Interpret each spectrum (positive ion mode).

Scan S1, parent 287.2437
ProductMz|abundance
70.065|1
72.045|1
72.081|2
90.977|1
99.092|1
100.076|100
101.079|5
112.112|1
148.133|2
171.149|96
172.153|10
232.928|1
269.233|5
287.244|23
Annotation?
Likely N1,N12-Diacetylspermine, CC(=O)NCCCNCCCCNCCCNC(C)=O (C14H30N4O2, [M+H]+). Likely class: Carboximidic acids and derivatives. Confidence 0.73. It comes off at 0.3 min.
Peak formulas, by exact mass: 100.076 C5H10NO+; 171.149 C9H19N2O+; 269.233 C14H29N4O+; 287.244 C14H31N4O2+ (precursor)
Candidates for C14H30N4O2 [M+H]+, with the chance of each: N1,N12-Diacetylspermine, CC(=O)NCCCNCCCCNCCCNC(C)=O: 73%; none of these: 27%

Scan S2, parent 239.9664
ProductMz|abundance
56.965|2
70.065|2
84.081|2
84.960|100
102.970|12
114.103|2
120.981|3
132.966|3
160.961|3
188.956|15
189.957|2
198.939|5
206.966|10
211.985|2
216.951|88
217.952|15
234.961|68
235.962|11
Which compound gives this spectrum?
Likely inorganic or metal-containing ion. Confidence 0.80. It comes off at 0.3 min.

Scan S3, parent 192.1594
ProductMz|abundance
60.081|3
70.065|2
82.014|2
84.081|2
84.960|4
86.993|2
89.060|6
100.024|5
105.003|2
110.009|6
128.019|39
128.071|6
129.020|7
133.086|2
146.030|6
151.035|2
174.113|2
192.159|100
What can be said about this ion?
Best ion formula, uncertain: C9H22NO3+. It comes off at 0.3 min.

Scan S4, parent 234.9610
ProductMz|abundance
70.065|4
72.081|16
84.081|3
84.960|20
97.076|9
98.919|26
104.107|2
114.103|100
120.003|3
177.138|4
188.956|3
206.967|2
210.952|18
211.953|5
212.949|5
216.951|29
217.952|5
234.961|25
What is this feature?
Likely calcium adduct ion: CaC8H5NO3S+. Confidence 0.56. It comes off at 0.3 min.

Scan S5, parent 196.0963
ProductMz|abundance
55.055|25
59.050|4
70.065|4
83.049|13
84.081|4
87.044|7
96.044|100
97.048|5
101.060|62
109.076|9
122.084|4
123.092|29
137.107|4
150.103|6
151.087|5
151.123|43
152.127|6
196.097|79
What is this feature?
Likely formula C10H13NO3 ([M+H]+, ion C10H14NO3+). Confidence 0.75. It comes off at 0.4 min.
Peak formulas, by exact mass: 55.055 C4H7+; 59.050 C3H7O+; 83.049 C5H7O+; 84.081 C5H10N+; 87.044 C4H7O2+; 96.044 C5H6NO+; 101.060 C5H9O2+; 196.097 C10H14NO3+ (precursor)
Candidates for C10H13NO3 [M+H]+, with the chance of each: 5-(4-oxo-1-pyridinyl)pentanoic acid, O=C(O)CCCCn1ccc(=O)cc1: 10%; none of these: 90%

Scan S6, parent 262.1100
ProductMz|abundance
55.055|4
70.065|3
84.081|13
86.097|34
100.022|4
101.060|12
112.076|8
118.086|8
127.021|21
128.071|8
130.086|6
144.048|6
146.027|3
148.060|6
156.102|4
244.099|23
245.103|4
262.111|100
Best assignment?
Best ion formula, uncertain: C11H20NO4S+. A better scan would help confirm this. Confidence 0.72. It comes off at 0.4 min.
Peak formulas, by exact mass: 55.055 C4H7+; 70.065 C4H8N+; 84.081 C5H10N+; 86.097 C5H12N+; 100.022 C4H6NS+; 101.060 C5H9O2+; 112.076 C6H10NO+; 118.086 C5H12NO2+; 127.021 C6H7OS+; 128.071 C6H10NO2+; 130.086 C6H12NO2+; 144.048 C6H10NOS+; 146.027 C5H8NO2S+; 148.060 C5H10NO4+; 156.102 C8H14NO2+; 244.099 C11H18NO3S+; 262.111 C11H20NO4S+ (precursor)

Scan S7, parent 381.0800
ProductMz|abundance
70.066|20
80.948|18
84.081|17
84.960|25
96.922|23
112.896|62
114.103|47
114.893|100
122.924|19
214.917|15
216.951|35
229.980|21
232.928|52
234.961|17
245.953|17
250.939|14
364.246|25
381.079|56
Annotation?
Likely inorganic or metal-containing ion. Confidence 0.80. It comes off at 0.3 min.

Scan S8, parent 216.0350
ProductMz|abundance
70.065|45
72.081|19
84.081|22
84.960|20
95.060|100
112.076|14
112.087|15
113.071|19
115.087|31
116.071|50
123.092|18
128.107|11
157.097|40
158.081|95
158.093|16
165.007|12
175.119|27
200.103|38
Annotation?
Unassigned. It comes off at 0.3 min.

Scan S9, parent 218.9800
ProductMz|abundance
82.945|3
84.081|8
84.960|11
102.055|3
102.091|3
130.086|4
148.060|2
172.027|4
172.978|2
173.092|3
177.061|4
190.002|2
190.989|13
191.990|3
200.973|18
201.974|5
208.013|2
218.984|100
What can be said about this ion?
Likely inorganic or metal-containing ion. A better scan would help confirm this. Confidence 0.78. It comes off at 0.2 min.

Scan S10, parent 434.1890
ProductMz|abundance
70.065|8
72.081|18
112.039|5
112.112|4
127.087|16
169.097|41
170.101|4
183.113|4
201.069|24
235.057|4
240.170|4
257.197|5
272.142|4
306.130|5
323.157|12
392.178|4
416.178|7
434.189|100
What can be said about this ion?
Likely formula C17H31N5O4S2 ([M+H]+, ion C17H32N5O4S2+). Likely class: Carboxylic acids and derivatives. Confidence 0.87. It comes off at 0.4 min.
Peak formulas, by exact mass: 70.065 C4H8N+; 72.081 C4H10N+; 112.039 C5H6NO2+; 112.112 C7H14N+; 127.087 C6H11N2O+; 169.097 C8H13N2O2+; 183.113 C9H15N2O2+; 240.170 C12H22N3O2+; 257.197 C12H25N4O2+; 272.142 C12H22N3O2S+; 306.130 C12H24N3O2S2+; 323.157 C12H27N4O2S2+; 392.178 C15H30N5O3S2+; 416.178 C17H30N5O3S2+; 434.189 C17H32N5O4S2+ (precursor)

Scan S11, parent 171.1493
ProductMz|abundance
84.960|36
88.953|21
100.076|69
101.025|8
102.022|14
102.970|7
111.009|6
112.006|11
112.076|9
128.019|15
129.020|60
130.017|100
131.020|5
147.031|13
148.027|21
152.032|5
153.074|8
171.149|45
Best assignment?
Best ion formula, uncertain: C9H19N2O+. A better scan would help confirm this. Some main peaks are unassigned, so the spectrum may be mixed. It comes off at 0.2 min.

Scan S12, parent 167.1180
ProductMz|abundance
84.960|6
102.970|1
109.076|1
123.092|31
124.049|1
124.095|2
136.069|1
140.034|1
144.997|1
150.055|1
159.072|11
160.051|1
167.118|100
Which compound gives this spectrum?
Best ion formula, uncertain: C9H15N2O+. Confidence 0.82. It comes off at 0.4 min.
Peak formulas, by exact mass: 123.092 C7H11N2+; 167.118 C9H15N2O+ (precursor)

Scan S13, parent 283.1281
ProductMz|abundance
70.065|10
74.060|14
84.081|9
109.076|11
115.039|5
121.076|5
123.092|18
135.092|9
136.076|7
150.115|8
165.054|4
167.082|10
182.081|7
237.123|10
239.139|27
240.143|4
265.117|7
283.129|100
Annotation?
Likely formula C13H18N2O5 ([M+H]+, ion C13H19N2O5+). Likely class: Carboxylic acids and derivatives. A better scan would help confirm this. Confidence 0.75. It comes off at 0.4 min.
Peak formulas, by exact mass: 70.065 C4H8N+; 74.060 C3H8NO+; 84.081 C5H10N+; 109.076 C6H9N2+; 115.039 C5H7O3+; 121.076 C7H9N2+; 123.092 C7H11N2+; 135.092 C8H11N2+; 136.076 C8H10NO+; 150.115 C9H14N2+•; 165.054 C9H9O3+; 167.082 C8H11N2O2+; 182.081 C9H12NO3+; 237.123 C12H17N2O3+; 239.139 C12H19N2O3+; 265.117 C13H17N2O4+; 283.129 C13H19N2O5+ (precursor)
Candidates for C13H18N2O5 [M+H]+, with the chance of each: Thr-Tyr, CC(O)C(N)C(=O)NC(Cc1ccc(O)cc1)C(=O)O: 23%; none of these: 77%

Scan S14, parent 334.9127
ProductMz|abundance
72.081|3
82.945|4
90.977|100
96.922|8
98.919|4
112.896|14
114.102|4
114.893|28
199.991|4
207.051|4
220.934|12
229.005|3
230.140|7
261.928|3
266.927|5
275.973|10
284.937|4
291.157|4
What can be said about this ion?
Likely inorganic or metal-containing ion. Confidence 0.80. It comes off at 0.3 min.

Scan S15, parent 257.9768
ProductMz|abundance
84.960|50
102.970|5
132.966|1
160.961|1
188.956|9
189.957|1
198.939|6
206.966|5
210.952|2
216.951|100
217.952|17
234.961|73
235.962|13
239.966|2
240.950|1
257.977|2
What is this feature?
Likely inorganic or metal-containing ion. Confidence 0.80. It comes off at 0.2 min.

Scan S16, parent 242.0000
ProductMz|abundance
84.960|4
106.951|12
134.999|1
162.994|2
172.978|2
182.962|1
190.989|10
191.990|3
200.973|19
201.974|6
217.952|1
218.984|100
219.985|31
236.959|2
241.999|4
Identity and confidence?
Likely inorganic or metal-containing ion. Confidence 0.80. It comes off at 0.2 min.

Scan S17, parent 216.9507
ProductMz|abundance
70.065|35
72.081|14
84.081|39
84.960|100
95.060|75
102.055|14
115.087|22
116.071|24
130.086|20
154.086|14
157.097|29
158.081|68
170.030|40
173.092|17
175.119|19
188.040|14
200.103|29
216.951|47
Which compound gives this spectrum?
No confident match or formula. It comes off at 0.3 min.

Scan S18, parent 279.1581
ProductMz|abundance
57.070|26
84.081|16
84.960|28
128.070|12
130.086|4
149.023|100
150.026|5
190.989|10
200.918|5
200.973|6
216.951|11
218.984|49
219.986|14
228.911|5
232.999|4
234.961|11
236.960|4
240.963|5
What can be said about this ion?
Small ions: 84.081 C5H10N+, 57.070 C4H9+. It comes off at 0.2 min.

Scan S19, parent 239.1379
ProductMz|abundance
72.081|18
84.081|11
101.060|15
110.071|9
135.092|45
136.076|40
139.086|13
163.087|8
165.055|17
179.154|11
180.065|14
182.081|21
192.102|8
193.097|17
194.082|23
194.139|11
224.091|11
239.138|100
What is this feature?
Likely NCCCNC(Cc1ccc(O)cc1)C(=O)O (C12H18N2O3, [M+H]+). Confidence 0.72. It comes off at 0.4 min.
Peak formulas, by exact mass: 72.081 C4H10N+; 84.081 C5H10N+; 101.060 C5H9O2+; 135.092 C8H11N2+; 136.076 C8H10NO+ tyrosine immonium; 139.086 C7H11N2O+; 163.087 C9H11N2O+; 165.055 C9H9O3+; 180.065 C9H10NO3+; 182.081 C9H12NO3+; 192.102 C11H14NO2+; 193.097 C10H13N2O2+; 194.082 C10H12NO3+; 239.138 C12H19N2O3+ (precursor)
Candidates for C12H18N2O3 [M+H]+, with the chance of each: NCCCNC(Cc1ccc(O)cc1)C(=O)O: 72%; none of these: 28%

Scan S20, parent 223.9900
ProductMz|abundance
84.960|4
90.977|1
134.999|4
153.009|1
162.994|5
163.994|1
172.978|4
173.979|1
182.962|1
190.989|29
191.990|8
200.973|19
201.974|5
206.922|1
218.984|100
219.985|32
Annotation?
Likely metal adduct ion. Confidence 0.58. It comes off at 0.2 min.

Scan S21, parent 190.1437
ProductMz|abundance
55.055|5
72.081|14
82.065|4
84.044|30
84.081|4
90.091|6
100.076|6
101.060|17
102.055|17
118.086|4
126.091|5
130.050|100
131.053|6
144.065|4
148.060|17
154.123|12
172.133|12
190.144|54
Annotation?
Likely formula C9H19NO3 ([M+H]+, ion C9H20NO3+). It comes off at 0.4 min.

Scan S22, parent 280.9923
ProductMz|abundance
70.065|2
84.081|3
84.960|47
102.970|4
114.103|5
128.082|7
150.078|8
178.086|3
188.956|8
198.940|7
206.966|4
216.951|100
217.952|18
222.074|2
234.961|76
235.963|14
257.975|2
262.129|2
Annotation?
Likely inorganic or metal-containing ion. Confidence 0.80. It comes off at 0.3 min.

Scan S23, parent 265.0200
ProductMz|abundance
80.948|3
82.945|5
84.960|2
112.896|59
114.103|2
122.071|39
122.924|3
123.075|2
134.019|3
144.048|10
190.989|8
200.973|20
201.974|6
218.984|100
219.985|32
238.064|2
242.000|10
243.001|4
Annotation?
Likely inorganic or metal-containing ion. A better scan would help confirm this. Confidence 0.77. It comes off at 0.3 min.

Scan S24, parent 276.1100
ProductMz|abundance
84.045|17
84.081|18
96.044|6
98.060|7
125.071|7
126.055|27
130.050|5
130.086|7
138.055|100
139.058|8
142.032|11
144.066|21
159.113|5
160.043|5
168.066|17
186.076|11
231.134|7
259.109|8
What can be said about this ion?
Likely N-Acetylmuramic Acid, CC(=O)NC1C(O)OC(CO)C(O)C1OC(C)C(=O)O (C11H19NO8, [M+H-H2O]+). Confidence 0.73. It comes off at 0.4 min.
Peak formulas, by exact mass: 84.045 C4H6NO+; 84.081 C5H10N+; 96.044 C5H6NO+; 98.060 C5H8NO+; 126.055 C6H8NO2+; 130.050 C5H8NO3+; 130.086 C6H12NO2+; 138.055 C7H8NO2+; 144.066 C6H10NO3+; 168.066 C8H10NO3+; 186.076 C8H12NO4+
Candidates, with the chance of each: N-Acetylmuramic Acid, CC(=O)NC1C(O)OC(CO)C(O)C1OC(C)C(=O)O as [M+H-H2O]+: 73%; CC(O)=NC1C2OCC(O2)C(O)C1OC(C)C(=O)O as [M+H]+: 13%; none of these: 14%

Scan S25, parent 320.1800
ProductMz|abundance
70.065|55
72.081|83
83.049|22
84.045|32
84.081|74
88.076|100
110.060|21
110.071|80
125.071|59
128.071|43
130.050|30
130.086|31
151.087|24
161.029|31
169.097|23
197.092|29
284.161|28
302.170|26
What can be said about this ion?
Best ion formula, uncertain: C13H26N3O6+. A better scan would help confirm this. Confidence 0.53. It comes off at 0.3 min.
Peak formulas, by exact mass: 70.065 C4H8N+; 72.081 C4H10N+; 83.049 C5H7O+; 84.045 C4H6NO+; 84.081 C5H10N+; 88.076 C4H10NO+; 110.060 C6H8NO+; 110.071 C5H8N3+; 125.071 C6H9N2O+; 128.071 C6H10NO2+; 130.050 C5H8NO3+; 130.086 C6H12NO2+; 151.087 C8H11N2O+; 169.097 C8H13N2O2+; 284.161 C13H22N3O4+; 302.170 C13H24N3O5+

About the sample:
Species: Rattus norvegicus
Mass spectrometer: Q Exactive
Sample: material: feces
Data set: ONR RatStudy
Accession: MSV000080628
